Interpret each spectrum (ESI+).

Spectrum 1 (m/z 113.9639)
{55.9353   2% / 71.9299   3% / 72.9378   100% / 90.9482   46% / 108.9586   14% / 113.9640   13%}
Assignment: Probably not a sample metabolite as such: iron adduct ion, FeC2H4NO+. (p = 0.97). Retention time: 3.6 min.

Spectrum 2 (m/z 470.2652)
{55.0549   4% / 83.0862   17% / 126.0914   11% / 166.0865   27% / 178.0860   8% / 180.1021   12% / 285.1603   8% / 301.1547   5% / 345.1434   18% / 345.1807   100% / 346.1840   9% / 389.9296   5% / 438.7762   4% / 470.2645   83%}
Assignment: Best ion formula, uncertain: C26H36N3O5+. Possibly formed in the source. (p = 0.85). Retention time: 3.6 min.
Annotated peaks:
- 83.0862 = C6H11+
- 126.0914 = C7H12NO+
- 166.0865 = C9H12NO2+
- 178.0860 = C10H12NO2+
- 180.1021 = C10H14NO2+
- 285.1603 = C17H21N2O2+
- 301.1547 = C17H21N2O3+
- 345.1807 = C19H25N2O4+
- 470.2645 = C26H36N3O5+ (precursor)

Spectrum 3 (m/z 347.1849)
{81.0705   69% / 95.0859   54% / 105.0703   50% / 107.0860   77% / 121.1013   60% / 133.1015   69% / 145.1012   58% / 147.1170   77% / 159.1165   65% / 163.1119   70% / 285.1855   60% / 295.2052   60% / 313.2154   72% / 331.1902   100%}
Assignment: Composition C20H27O5+; not identified further. (p = 0.92). Retention time: 3.7 min.
Annotated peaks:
- 81.0705 = C6H9+
- 95.0859 = C7H11+
- 105.0703 = C8H9+
- 107.0860 = C8H11+
- 121.1013 = C9H13+
- 133.1015 = C10H13+
- 145.1012 = C11H13+
- 147.1170 = C11H15+
- 159.1165 = C12H15+
- 163.1119 = C11H15O+
- 285.1855 = C19H25O2+ loss of CH2O3

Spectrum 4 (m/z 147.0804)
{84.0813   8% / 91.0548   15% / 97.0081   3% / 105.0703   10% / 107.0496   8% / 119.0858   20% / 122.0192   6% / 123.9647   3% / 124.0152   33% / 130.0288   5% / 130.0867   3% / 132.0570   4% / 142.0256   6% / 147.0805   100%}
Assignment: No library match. Formula: undetermined. Mass differences fit CO to 119.0858, C2H2O to 105.0703. By mass alone: 119.0858 C9H11+, 107.0496 C7H7O+, 105.0703 C8H9+, 91.0548 C7H7+, 84.0813 C5H10N+. Retention time: 3.7 min.

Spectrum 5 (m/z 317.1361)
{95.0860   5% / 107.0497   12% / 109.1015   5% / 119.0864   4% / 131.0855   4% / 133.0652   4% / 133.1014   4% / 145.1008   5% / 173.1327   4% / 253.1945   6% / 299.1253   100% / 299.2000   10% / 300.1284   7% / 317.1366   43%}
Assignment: Likely formula C16H22O5 ([M+Na]+, ion C16H22NaO5+). (p = 0.73). Retention time: 3.7 min.
Annotated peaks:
- 95.0860 = C7H11+
- 107.0497 = C7H7O+
- 109.1015 = C8H13+
- 131.0855 = C10H11+
- 133.1014 = C10H13+
- 145.1008 = C11H13+
- 299.1253 = C16H20NaO4+ loss of H2O
- 317.1366 = C16H22NaO5+ (precursor)

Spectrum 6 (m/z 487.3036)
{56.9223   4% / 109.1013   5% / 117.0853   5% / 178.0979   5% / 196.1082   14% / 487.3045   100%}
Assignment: Best ion formula, uncertain: C25H39N6O4+. This scan alone may not settle the call. (p = 0.85). Retention time: 3.7 min.
Annotated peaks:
- 109.1013 = C8H13+
- 178.0979 = C9H12N3O+
- 196.1082 = C9H14N3O2+
- 487.3045 = C25H39N6O4+ (precursor)

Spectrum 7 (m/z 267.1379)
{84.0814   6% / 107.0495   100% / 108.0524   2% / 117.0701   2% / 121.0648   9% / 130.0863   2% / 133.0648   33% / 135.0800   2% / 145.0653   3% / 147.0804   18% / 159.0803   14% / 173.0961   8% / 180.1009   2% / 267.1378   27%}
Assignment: Likely formula C18H18O2 ([M+H]+, ion C18H19O2+). (p = 0.78). Retention time: 3.7 min.
Annotated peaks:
- 107.0495 = C7H7O+
- 121.0648 = C8H9O+
- 133.0648 = C9H9O+
- 147.0804 = C10H11O+
- 159.0803 = C11H11O+
- 173.0961 = C12H13O+ loss of C6H6O
- 267.1378 = C18H19O2+ (precursor)
Structure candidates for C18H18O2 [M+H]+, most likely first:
- 0.08 4b,5,6,10b,11,12-hexahydrochrysene-2,8-diol, Oc1ccc2c(c1)CCC1c3ccc(O)cc3CCC21
- 0.05 Oc1ccc2c(c1)CCC1(C2)Cc2ccc(O)cc2C1
- 0.04 Oc1ccc2c(c1)CC1(CC2)Cc2ccc(O)cc2C1
- 0.83 something else

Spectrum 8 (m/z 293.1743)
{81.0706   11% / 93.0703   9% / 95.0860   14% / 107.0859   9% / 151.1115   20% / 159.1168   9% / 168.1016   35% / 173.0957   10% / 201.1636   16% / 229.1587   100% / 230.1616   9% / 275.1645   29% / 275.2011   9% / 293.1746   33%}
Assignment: Best ion formula, uncertain: C17H25O4+. (p = 0.80). Retention time: 3.7 min.
Annotated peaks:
- 81.0706 = C6H9+
- 93.0703 = C7H9+
- 95.0860 = C7H11+
- 107.0859 = C8H11+
- 151.1115 = C10H15O+
- 159.1168 = C12H15+
- 173.0957 = C12H13O+
- 201.1636 = C15H21+ loss of C2H4O4
- 229.1587 = C16H21O+ loss of CH2O2 + H2O
- 275.1645 = C17H23O3+ loss of H2O
- 293.1746 = C17H25O4+ (precursor)

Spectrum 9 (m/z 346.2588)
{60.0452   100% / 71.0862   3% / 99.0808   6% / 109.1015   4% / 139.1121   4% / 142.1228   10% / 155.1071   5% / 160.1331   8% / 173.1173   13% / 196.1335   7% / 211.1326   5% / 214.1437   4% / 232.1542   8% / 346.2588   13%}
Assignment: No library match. Formula: undetermined. By mass alone: 173.1173 C9H17O3+, 160.1331 C8H18NO2+, 155.1071 C9H15O2+, 142.1228 C8H16NO+, 99.0808 C6H11O+. Retention time: 3.7 min.

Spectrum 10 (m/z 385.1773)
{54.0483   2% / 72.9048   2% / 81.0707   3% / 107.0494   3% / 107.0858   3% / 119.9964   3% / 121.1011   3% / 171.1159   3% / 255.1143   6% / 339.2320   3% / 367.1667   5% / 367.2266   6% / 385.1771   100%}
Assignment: Best ion formula, uncertain: C21H30KO4+. Another ion of the same compound would help confirm this. (p = 0.74). Retention time: 3.8 min.
Annotated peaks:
- 81.0707 = C6H9+
- 107.0494 = C7H7O+
- 107.0858 = C8H11+
- 121.1011 = C9H13+
- 255.1143 = C15H20KO+
- 367.1667 = C21H28KO3+ loss of H2O
- 385.1771 = C21H30KO4+ (precursor)

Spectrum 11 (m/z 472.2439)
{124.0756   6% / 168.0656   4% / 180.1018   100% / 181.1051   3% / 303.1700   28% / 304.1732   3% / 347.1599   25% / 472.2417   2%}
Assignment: Best ion formula, uncertain: C25H34N3O6+. Another ion of the same compound would help confirm this. (p = 0.55). Retention time: 3.8 min.
Annotated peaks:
- 124.0756 = C7H10NO+
- 168.0656 = C8H10NO3+
- 180.1018 = C10H14NO2+
- 303.1700 = C17H23N2O3+
- 347.1599 = C18H23N2O5+
- 472.2417 = C25H34N3O6+ (precursor)

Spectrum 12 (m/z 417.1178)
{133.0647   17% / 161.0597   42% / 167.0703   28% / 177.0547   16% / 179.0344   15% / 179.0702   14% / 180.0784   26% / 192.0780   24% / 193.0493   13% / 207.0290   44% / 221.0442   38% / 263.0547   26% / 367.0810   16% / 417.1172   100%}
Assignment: [M+H]+ of C21H20O9; a weak lead is Clemiscosin D, COc1cc(C2Oc3c(c(OC)cc4ccc(=O)oc34)OC2CO)cc(OC)c1O or something close to it. (p = 0.52). Retention time: 3.8 min.
Annotated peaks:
- 133.0647 = C9H9O+
- 161.0597 = C10H9O2+
- 167.0703 = C9H11O3+
- 177.0547 = C10H9O3+
- 179.0344 = C9H7O4+
- 179.0702 = C10H11O3+
- 180.0784 = C10H12O3+•
- 192.0780 = C11H12O3+•
- 193.0493 = C10H9O4+
- 207.0290 = C10H7O5+
- 221.0442 = C11H9O5+
- 263.0547 = C13H11O6+
- 367.0810 = C20H15O7+ loss of CH6O2
- 417.1172 = C21H21O9+ (precursor)
Structure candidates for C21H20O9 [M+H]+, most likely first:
- 0.14 Cleomiscosin C, COc1cc(C2Oc3c(OC)cc4ccc(=O)oc4c3OC2CO)cc(OC)c1O
- 0.07 Clemiscosin D, COc1cc(C2Oc3c(c(OC)cc4ccc(=O)oc34)OC2CO)cc(OC)c1O
- 0.04 Aleuritin, COc1cc(C2Oc3c(OC)cc4oc(=O)ccc4c3OC2CO)cc(OC)c1O
- 0.75 something else

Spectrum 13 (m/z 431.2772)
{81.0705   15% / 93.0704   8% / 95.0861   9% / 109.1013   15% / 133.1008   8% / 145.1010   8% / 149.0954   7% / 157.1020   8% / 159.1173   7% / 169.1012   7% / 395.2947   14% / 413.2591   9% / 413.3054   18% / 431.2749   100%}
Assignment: Best ion formula, uncertain: C24H40NaO5+. This scan alone may not settle the call. (p = 0.79). Retention time: 3.8 min.
Annotated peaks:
- 81.0705 = C6H9+
- 93.0704 = C7H9+
- 95.0861 = C7H11+
- 109.1013 = C8H13+
- 133.1008 = C10H13+
- 145.1010 = C11H13+
- 149.0954 = C10H13O+
- 157.1020 = C12H13+
- 159.1173 = C12H15+
- 169.1012 = C13H13+
- 431.2749 = C24H40NaO5+ (precursor)

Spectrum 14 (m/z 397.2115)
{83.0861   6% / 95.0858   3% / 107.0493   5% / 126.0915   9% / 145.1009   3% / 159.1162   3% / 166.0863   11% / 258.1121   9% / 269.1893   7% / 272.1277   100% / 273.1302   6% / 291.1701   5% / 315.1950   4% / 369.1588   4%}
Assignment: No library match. Formula candidates: C23H29N2O4+, score 0.22. By mass alone: 126.0915 C7H12NO+, 83.0861 C6H11+. Retention time: 3.8 min.

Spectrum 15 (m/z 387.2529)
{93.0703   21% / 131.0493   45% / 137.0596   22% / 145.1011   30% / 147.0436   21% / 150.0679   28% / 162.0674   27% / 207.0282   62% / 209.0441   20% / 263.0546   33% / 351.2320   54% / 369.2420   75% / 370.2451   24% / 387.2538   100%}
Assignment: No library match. Formula: undetermined. Mass differences fit H2O to 369.2420, 2 H2O to 351.2320. By mass alone: 145.1011 C11H13+, 93.0703 C7H9+. Retention time: 3.8 min.

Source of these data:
Species: Rattus norvegicus
MS platform: Q Exactive
Treatment: control diet
Extract: methanol-water methanol-water (1:1)
Material: feces
Time: time point 2
Latitude and longitude as deposited: 42.06 N, 87.67 W
Method: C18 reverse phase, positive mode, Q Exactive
Strain: Sprague Dawley
Data set: ONR Primary - Stool and Plasma
Tags: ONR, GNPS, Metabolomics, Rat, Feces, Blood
